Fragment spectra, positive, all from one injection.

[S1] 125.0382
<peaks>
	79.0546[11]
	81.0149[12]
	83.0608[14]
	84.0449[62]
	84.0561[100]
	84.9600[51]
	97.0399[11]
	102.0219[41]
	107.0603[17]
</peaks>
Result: Formula: undetermined. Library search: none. Eluted at 295 s.

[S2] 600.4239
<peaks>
	225.0749[1]
	258.1104[1] [C13H17NNaO3+]
	314.1715[1] [C17H25NNaO3+]
	332.1804[2]
	370.2333[1]
	376.1724[11] [C18H27NNaO6+]
	392.8420[1]
	444.3057[1]
	488.2971[10] [C26H43NNaO6+ (loss of C8H16)]
	600.4225[100] [precursor]
</peaks>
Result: Tentative composition C34H59NNaO6+. Confidence 0.71. Eluted at 578 s.

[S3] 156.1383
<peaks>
	56.0502[26] [C3H6N+ (loss of C6H12O)]
	58.0658[100] [C3H8N+ (loss of C6H10O)]
	59.0610[15]
	74.0970[30] [C4H12N+ (loss of C5H6O)]
	85.0763[10]
	97.0764[16]
	98.0606[7] [C5H8NO+ (loss of C4H10)]
	110.0715[17]
	130.0626[13]
	156.1380[32] [precursor]
</peaks>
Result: Likely formula C9H17NO ([M+H]+, ion C9H18NO+). Confidence 0.79. Eluted at 725 s.
Structure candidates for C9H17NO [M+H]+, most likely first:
Triacetonamine, CC1(C)CC(=O)CC(C)(C)N1 (0.17)
3-methyl-N-(2-methylpropyl)but-2-enamide, CC(C)=CC(=O)NCC(C)C (0.17)
other (0.66)

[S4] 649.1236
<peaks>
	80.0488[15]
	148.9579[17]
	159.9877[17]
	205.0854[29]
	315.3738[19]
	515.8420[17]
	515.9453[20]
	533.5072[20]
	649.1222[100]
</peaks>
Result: Likely inorganic or metal-containing ion. Confidence 0.65. Eluted at 537 s.

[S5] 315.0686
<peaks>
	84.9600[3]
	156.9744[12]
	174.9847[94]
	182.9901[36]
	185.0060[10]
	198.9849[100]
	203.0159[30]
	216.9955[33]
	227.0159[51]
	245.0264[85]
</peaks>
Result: Likely iron adduct ion: FeC16H19O3+. Confidence 0.64. Eluted at 43 s.

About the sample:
Acquired on: Q Exactive Plus
Sample: material: backyard soil; extract: methanol/dichloromethane/ethyl acetate/acetonitrile 1:1:1:1; method: C18 reverse phase, positive mode, Q Exactive Plus; state: MO; setting: city: Blue Springs
Title: Universtiy of Oklahoma USA soils 2019
Tags: soil, citizen science
Accession: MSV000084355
